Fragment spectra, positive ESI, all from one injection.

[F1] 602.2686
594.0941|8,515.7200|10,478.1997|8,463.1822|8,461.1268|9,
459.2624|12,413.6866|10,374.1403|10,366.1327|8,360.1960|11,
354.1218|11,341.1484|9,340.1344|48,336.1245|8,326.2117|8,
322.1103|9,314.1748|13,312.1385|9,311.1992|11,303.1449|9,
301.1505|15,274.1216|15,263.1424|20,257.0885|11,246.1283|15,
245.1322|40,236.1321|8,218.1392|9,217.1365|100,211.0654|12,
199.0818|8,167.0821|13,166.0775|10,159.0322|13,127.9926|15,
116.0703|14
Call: Ion C29H40N5O7S+, likely [M+H]+ of C29H39N5O7S; structure open. A better scan would help confirm this. Estimated probability 0.86. RT = 181 s.
Annotated peaks: 236.1321 = C10H22NO3S+ | 217.1365 = C10H21N2OS+ | 167.0821 = C8H11N2O2+ | 159.0322 = C4H7N4OS+ | 116.0703 = C5H10NO2+
Possible structures for C29H39N5O7S [M+H]+ (probability): 0.18 CSCCC(NC(=O)C1CCC(=O)N1)C(=O)N1CCCC1C(=O)NC(Cc1ccccc1)C(=O)N1CCCC1C(=O)O (in silico) | 0.82 other

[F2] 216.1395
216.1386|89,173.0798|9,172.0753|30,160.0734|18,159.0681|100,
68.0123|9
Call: Tentatively Pseudane V, CCCCCc1cc(=O)c2ccccc2[nH]1 (C14H17NO, [M+H]+). Estimated probability 0.54. RT = 197 s.
Annotated peaks: 216.1386 = precursor | 172.0753 = C11H10NO+ loss of C3H8 | 68.0123 = C3H2NO+
Possible structures for C14H17NO [M+H]+ (probability): 0.54 Pseudane V, CCCCCc1cc(=O)c2ccccc2[nH]1 | 0.10 2-isopentylquinoline-4-one, CC(C)CCc1cc(=O)c2ccccc2[nH]1 | 0.36 other

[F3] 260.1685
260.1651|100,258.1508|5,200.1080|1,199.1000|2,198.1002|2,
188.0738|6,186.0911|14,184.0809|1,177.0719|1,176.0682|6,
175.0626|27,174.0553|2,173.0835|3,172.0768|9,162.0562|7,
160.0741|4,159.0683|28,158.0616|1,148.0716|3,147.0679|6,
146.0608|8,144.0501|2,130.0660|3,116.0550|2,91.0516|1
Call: Reads as calcium adduct ion (CaC15H26N+). Estimated probability 0.82. RT = 217 s

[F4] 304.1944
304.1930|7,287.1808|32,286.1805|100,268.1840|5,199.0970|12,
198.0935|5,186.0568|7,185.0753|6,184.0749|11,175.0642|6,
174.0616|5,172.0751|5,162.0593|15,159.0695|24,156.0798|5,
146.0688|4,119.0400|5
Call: Reads as calcium adduct ion (CaC17H30NO+). Estimated probability 0.51. RT = 238 s

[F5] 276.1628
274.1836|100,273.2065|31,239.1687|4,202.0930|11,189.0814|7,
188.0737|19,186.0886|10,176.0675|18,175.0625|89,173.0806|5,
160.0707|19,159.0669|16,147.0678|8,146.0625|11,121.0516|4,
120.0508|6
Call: Ion formula probably C16H22NO3+. A better scan would help confirm this. Some main peaks are unassigned, so the spectrum may be mixed. RT = 259 s

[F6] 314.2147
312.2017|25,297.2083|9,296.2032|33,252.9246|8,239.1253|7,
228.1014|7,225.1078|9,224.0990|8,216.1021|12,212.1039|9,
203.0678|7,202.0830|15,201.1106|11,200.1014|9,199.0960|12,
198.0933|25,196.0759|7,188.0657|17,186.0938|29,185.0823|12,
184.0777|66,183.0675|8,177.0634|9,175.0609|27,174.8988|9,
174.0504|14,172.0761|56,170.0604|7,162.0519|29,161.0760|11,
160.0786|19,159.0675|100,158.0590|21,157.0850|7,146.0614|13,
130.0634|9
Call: Ion C20H28NO2+, likely [M+H]+ of C20H27NO2; structure open. Estimated probability 0.72. RT = 274 s.
Annotated peaks: 296.2032 = C20H26NO+ loss of H2O | 228.1014 = C14H14NO2+ loss of C6H14 | 216.1021 = C13H14NO2+ loss of C7H14 | 198.0933 = C13H12NO+ | 184.0777 = C12H10NO+ | 172.0761 = C11H10NO+ | 170.0604 = C11H8NO+ | 158.0590 = C10H8NO+ | 146.0614 = C9H8NO+ | 130.0634 = C9H8N+

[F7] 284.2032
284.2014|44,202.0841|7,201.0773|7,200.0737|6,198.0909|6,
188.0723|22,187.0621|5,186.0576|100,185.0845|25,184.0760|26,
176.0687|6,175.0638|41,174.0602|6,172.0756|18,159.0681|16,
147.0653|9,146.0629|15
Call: Ion formula probably C19H26NO+. A better scan would help confirm this. Some main peaks are unassigned, so the spectrum may be mixed. RT = 288 s

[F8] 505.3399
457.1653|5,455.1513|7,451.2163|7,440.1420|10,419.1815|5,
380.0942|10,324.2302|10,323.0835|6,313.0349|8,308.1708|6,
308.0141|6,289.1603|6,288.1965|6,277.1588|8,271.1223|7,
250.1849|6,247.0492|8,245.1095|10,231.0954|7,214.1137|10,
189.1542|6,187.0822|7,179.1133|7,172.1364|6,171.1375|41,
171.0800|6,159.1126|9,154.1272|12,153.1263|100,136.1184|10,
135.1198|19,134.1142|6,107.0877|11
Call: [M+H]+ of C26H48O9; a weak lead is Rha-C10-C10, CCCCCCCC(CC(=O)O)OC(=O)CC(CCCCCCC)OC1OC(C)C(O)C(O)C1O or something close to it. Estimated probability 0.58. RT = 293 s.
Annotated peaks: 277.1588 = C20H21O+ | 171.1375 = C10H19O2+ | 171.0800 = C12H11O+ | 153.1263 = C10H17O+
Possible structures for C26H48O9 [M+H]+ (probability): 0.44 Rha-C10-C10, CCCCCCCC(CC(=O)O)OC(=O)CC(CCCCCCC)OC1OC(C)C(O)C(O)C1O | 0.03 CCCCCCCCCCCC(CC(=O)O)OC(=O)CC(CCC)OC1OC(C)C(O)C(O)C1O | 0.53 other

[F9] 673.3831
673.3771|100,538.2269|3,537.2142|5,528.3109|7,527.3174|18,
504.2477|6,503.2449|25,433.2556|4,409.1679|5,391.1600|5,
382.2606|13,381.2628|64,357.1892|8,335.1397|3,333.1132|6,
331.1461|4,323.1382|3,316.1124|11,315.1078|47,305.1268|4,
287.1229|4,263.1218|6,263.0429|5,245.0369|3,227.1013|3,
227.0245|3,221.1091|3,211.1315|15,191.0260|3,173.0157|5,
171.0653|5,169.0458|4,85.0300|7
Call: [M+Na]+ of C32H58O13; a weak lead is Rha-Rha-C10-C10, CCCCCCCC(CC(=O)O)OC(=O)CC(CCCCCCC)OC1OC(C)C(O)C(O)C1OC1OC(C)C(O)C(O)C1O or something close to it. Estimated probability 0.63. RT = 296 s.
Annotated peaks: 673.3771 = precursor | 527.3174 = C26H48NaO9+ | 433.2556 = C23H38NaO6+ | 171.0653 = C8H11O4+ | 169.0458 = C6H10NaO4+ | 85.0300 = C4H5O2+
Possible structures for C32H58O13 [M+Na]+ (probability): 0.63 Rha-Rha-C10-C10, CCCCCCCC(CC(=O)O)OC(=O)CC(CCCCCCC)OC1OC(C)C(O)C(O)C1OC1OC(C)C(O)C(O)C1O | 0.06 CCCCCCCC(CC(=O)O)OC(=O)CC(CCCCCCC)OC1OC(C)C(O)C(OC2OC(C)C(O)C(O)C2O)C1O | 0.05 CCCCCCCC(CC(=O)O)OC(=O)CC(CCCCCCC)OC1(OC2OC(C)C(O)C(O)C2O)COC(C)C(O)C1O | 0.04 CCCCCC(C)C(CC(=O)O)OC(=O)CC(OC1OC(C)C(O)C(O)C1OC1OC(C)C(O)C(O)C1O)C(C)CCCCC | 0.22 other

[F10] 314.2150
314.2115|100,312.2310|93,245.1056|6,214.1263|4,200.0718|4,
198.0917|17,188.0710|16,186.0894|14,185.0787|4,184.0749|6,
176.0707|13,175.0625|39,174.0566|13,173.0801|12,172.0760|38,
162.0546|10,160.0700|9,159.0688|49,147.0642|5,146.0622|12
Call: Ion formula probably C20H28NO2+. Estimated probability 0.74. RT = 301 s.
Annotated peaks: 314.2115 = precursor | 200.0718 = C12H10NO2+ | 198.0917 = C13H12NO+ | 188.0710 = C11H10NO2+ | 186.0894 = C12H12NO+ | 184.0749 = C12H10NO+ | 176.0707 = C10H10NO2+ | 174.0566 = C10H8NO2+ | 172.0760 = C11H10NO+ | 162.0546 = C9H8NO2+
Possible structures for C20H27NO2 [M+H]+ (probability): 0.07 1-hydroxy-2-[(Z)-undec-4-enyl]quinolin-4-one, CCCCCCC=CCCCc1cc(=O)c2ccccc2n1O | 0.05 1-methoxy-3-methyl-2-[(E)-non-2-enyl]quinolin-4-one, CCCCCCC=CCc1c(C)c(=O)c2ccccc2n1OC | 0.88 other

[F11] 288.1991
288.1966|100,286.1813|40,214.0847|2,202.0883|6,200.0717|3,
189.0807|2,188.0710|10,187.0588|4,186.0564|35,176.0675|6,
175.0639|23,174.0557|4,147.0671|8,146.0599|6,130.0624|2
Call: Reads as calcium adduct ion (CaC17H30N+). Estimated probability 0.56. RT = 302 s

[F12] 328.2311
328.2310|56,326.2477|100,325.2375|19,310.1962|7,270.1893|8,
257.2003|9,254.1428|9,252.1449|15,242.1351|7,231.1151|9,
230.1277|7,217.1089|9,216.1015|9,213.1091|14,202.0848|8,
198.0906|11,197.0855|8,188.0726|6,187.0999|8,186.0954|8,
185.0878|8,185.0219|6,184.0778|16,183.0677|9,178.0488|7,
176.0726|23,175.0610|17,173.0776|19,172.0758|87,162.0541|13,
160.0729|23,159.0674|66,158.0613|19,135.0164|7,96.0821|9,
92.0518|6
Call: Ion C21H30NO2+, likely [M+H]+ of C21H29NO2; structure open. Estimated probability 0.82. RT = 303 s.
Annotated peaks: 328.2310 = precursor | 216.1015 = C13H14NO2+ | 202.0848 = C12H12NO2+ | 198.0906 = C13H12NO+ | 188.0726 = C11H10NO2+ | 184.0778 = C12H10NO+ | 176.0726 = C10H10NO2+ | 172.0758 = C11H10NO+ | 162.0541 = C9H8NO2+ | 158.0613 = C10H8NO+ | 96.0821 = C6H10N+
Possible structures for C21H29NO2 [M+H]+ (probability): 0.12 CCCCCCC=CCCCCc1cc(O)c2ccccc2[n+]1[O-] (in silico) | 0.88 other

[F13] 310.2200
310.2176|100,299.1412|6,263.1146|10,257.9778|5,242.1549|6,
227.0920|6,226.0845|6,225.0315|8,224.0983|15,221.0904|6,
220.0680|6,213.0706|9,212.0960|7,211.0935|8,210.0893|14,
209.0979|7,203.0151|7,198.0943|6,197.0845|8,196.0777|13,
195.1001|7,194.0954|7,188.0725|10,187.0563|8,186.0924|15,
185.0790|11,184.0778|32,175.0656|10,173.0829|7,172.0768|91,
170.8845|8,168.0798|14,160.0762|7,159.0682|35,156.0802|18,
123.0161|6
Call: Ion C21H28NO+, likely [M+H]+ of C21H27NO; structure open. A better scan would help confirm this. Estimated probability 0.72. RT = 303 s.
Annotated peaks: 310.2176 = precursor | 242.1549 = C16H20NO+ loss of C5H8 | 210.0893 = C14H12NO+ | 209.0979 = C15H13O+ | 196.0777 = C13H10NO+ | 194.0954 = C14H12N+ | 186.0924 = C12H12NO+ | 184.0778 = C12H10NO+ | 172.0768 = C11H10NO+ | 168.0798 = C12H10N+ | 160.0762 = C10H10NO+ | 156.0802 = C11H10N+

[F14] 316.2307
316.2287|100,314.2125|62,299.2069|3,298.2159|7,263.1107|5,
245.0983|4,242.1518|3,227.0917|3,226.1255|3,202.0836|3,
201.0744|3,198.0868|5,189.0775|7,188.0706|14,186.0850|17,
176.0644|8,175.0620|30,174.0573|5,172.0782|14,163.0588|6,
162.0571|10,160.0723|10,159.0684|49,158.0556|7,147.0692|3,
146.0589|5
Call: Ion C20H30NO2+, likely [M+H]+ of C20H29NO2; structure open. RT = 309 s

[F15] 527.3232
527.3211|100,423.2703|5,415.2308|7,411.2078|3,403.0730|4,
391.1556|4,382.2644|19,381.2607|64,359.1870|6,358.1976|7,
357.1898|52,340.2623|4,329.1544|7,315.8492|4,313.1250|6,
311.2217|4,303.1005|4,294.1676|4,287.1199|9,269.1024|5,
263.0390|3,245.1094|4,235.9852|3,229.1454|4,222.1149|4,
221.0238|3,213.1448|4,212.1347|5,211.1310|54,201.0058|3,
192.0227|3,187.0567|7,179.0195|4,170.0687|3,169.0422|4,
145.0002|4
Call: [M+Na]+ of C26H48O9; probably Rha-C10-C10, CCCCCCCC(CC(=O)O)OC(=O)CC(CCCCCCC)OC1OC(C)C(O)C(O)C1O or a near isomer. Estimated probability 0.76. RT = 309 s.
Annotated peaks: 527.3211 = precursor | 381.2607 = C20H38NaO5+ | 329.1544 = C14H26NaO7+ | 313.1250 = C13H22NaO7+ | 229.1454 = C12H21O4+ | 213.1448 = C10H22NaO3+ | 187.0567 = C6H12NaO5+ | 179.0195 = C5H7O7+
Possible structures for C26H48O9 [M+Na]+ (probability): 0.76 Rha-C10-C10, CCCCCCCC(CC(=O)O)OC(=O)CC(CCCCCCC)OC1OC(C)C(O)C(O)C1O | 0.24 other

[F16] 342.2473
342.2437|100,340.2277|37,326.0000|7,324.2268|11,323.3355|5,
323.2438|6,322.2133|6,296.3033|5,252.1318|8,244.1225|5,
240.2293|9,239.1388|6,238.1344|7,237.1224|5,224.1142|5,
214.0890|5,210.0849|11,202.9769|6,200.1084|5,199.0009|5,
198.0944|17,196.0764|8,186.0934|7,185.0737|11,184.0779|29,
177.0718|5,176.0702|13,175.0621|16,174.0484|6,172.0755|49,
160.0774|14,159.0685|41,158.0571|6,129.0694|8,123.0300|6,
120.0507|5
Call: Ion formula probably C22H32NO2+. A better scan would help confirm this. RT = 309 s

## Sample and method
Organism: Pseudomonas aeruginosa
Mass spectrometer: microTOF LC
This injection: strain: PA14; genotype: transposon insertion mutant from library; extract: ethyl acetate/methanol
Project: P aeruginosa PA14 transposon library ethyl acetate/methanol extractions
Tags: proteomics
